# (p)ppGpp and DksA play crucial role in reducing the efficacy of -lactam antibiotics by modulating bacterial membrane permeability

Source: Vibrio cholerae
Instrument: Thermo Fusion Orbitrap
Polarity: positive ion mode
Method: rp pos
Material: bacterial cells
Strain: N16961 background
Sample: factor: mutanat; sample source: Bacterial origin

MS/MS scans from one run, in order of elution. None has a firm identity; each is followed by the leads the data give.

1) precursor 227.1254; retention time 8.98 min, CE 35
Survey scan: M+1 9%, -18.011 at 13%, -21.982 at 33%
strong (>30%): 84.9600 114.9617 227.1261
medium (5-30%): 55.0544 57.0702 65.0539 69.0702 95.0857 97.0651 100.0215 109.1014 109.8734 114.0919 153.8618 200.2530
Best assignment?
Fragments with one fitting formula: 69.0702 C5H9+, 57.0702 C4H9+, 55.0544 C4H7+.

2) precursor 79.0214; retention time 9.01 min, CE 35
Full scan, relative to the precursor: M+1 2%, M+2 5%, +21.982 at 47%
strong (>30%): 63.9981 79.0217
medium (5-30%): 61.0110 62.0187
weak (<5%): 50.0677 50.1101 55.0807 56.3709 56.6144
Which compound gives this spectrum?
[M+H]+ of C2H6OS: Dimethyl sulfoxide, C[S+](C)[O-]. Estimated probability 0.90.
Possible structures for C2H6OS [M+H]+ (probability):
0.90 Dimethyl sulfoxide, C[S+](C)[O-]
0.10 not listed
Assigned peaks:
79.0217 C2H7OS+ (precursor)
61.0110 C2H5S+ loss of H2O

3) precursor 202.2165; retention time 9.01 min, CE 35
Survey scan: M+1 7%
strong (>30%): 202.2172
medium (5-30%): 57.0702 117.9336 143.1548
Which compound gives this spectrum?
Tentative composition C12H28NO+. Estimated probability 0.90.
Assigned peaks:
202.2172 C12H28NO+ (precursor)
57.0702 C4H9+

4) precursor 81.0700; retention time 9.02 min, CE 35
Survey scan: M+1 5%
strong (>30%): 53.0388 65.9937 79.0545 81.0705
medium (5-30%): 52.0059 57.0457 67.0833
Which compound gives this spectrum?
Ion formula C6H9+; adduct and structure open. A better scan would help confirm this.

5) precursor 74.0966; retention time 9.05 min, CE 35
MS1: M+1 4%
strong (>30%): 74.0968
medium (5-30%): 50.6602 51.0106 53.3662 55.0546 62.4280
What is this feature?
Tentative composition C4H12N+. A better scan would help confirm this.

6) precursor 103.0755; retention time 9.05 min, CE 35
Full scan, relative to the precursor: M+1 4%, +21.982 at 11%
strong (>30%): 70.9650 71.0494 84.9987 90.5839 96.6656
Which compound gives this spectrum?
Ion C5H11O2+, likely [M+H]+ of C5H10O2; structure open. Much of the strong signal is not assigned to this ion.

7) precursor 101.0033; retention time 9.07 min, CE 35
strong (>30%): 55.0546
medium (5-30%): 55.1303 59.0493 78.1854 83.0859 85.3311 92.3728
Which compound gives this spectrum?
Ion formula C2H6NaOS+; adduct and structure open. Another ion of the same compound would help confirm this. Much of the strong signal is not assigned to this ion. The spectrum may be mixed.

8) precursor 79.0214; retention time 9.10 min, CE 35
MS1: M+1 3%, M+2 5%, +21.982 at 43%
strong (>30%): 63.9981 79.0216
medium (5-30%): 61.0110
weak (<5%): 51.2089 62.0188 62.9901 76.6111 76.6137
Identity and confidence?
[M+H]+ of C2H6OS: Dimethyl sulfoxide, C[S+](C)[O-]. Estimated probability 0.90.
Possible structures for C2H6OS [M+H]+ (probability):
0.90 Dimethyl sulfoxide, C[S+](C)[O-]
0.10 not listed
Assigned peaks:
79.0216 C2H7OS+ (precursor)
61.0110 C2H5S+ loss of H2O

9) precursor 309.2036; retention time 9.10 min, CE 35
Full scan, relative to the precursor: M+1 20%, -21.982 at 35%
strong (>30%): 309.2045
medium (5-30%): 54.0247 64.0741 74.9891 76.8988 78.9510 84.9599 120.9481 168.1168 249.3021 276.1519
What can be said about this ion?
Tentative composition C16H30NaO4+. A better scan would help confirm this.

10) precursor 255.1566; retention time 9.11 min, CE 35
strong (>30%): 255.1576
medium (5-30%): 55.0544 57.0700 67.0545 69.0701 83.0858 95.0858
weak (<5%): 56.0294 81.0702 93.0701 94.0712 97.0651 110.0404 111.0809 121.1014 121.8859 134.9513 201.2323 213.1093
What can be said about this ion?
Ion C12H24NaO4+, likely [M+Na]+ of C12H24O4; structure open. A better scan would help confirm this. Estimated probability 0.70. The spectrum may be mixed.
Assigned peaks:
255.1576 C12H24NaO4+ (precursor)
121.1014 C9H13+
111.0809 C7H11O+
97.0651 C6H9O+
95.0858 C7H11+
93.0701 C7H9+
83.0858 C6H11+
81.0702 C6H9+
69.0701 C5H9+
67.0545 C5H7+
57.0700 C4H9+
55.0544 C4H7+

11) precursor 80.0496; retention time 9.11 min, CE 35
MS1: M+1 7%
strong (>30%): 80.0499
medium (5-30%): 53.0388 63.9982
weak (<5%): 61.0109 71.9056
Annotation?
Tentative composition C5H6N+.

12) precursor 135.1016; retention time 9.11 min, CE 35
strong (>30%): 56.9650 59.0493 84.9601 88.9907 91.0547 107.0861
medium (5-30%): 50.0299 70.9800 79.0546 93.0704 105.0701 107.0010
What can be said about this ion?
Tentative composition C6H15O3+. Much of the strong signal is not assigned to this ion. The spectrum may be mixed.

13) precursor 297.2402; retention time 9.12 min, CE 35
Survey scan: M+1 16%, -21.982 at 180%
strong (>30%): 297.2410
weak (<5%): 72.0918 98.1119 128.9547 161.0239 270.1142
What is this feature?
Ion formula C16H34NaO3+; adduct and structure open. Another ion of the same compound would help confirm this.

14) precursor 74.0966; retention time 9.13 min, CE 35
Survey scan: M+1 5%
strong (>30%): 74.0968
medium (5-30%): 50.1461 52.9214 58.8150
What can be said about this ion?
Tentative composition C4H12N+. A better scan would help confirm this.

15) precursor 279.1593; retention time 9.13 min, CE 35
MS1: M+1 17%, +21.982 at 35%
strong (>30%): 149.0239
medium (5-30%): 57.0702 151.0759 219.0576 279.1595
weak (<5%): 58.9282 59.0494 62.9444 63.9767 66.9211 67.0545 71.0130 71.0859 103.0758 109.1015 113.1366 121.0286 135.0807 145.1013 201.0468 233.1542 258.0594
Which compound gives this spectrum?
Likely Dibutyl phthalate, CCCCOC(=O)c1ccccc1C(=O)OCCCC or a close isomer (C16H22O4, [M+H]+). Estimated probability 0.80.
Possible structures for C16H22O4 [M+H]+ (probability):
0.80 Dibutyl phthalate, CCCCOC(=O)c1ccccc1C(=O)OCCCC
0.06 Diisobutyl phthalate, CC(C)COC(=O)c1ccccc1C(=O)OCC(C)C
0.14 not listed
Assigned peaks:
279.1595 C16H23O4+ (precursor)
151.0759 C9H11O2+
149.0239 C8H5O3+
121.0286 C7H5O2+
57.0702 C4H9+

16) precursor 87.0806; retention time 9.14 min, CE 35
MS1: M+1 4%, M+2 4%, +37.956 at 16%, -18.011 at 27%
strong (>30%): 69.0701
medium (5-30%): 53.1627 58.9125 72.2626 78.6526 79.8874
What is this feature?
Ion formula C5H11O+; adduct and structure open. Much of the strong signal is not assigned to this ion.

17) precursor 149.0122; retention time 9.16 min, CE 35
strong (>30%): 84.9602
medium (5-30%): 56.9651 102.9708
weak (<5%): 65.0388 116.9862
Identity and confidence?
Reads as calcium adduct ion (CaC3H9O4+). Estimated probability 0.96. The spectrum may be mixed.

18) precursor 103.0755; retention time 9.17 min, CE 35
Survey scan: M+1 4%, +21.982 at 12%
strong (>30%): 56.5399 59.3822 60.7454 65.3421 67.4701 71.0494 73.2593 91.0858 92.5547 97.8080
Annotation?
Ion formula C5H11O2+; adduct and structure open. A better scan would help confirm this. Much of the strong signal is not assigned to this ion.

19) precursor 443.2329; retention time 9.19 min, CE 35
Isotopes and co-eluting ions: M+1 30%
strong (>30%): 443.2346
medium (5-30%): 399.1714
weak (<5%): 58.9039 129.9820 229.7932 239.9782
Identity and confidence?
Ion formula C28H31N2O3+; adduct and structure open.

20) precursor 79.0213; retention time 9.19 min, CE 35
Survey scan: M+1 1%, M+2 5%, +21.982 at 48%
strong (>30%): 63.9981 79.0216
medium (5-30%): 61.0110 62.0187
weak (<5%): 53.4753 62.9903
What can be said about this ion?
[M+H]+ of C2H6OS: Dimethyl sulfoxide, C[S+](C)[O-]. Estimated probability 0.90.
Possible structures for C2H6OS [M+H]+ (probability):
0.90 Dimethyl sulfoxide, C[S+](C)[O-]
0.10 not listed
Assigned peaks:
79.0216 C2H7OS+ (precursor)
61.0110 C2H5S+ loss of H2O

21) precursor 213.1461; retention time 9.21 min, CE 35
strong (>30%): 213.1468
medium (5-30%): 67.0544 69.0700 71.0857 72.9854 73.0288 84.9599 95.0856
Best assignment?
Fragments with one fitting formula: 71.0857 C5H11+. The spectrum may be mixed.

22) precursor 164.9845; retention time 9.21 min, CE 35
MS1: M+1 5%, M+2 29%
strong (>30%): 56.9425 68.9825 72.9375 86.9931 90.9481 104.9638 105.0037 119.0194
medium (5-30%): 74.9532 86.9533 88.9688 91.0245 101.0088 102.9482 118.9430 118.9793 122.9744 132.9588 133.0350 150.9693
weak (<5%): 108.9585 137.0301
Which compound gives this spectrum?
Likely inorganic or metal-containing ion. Estimated probability 0.80.
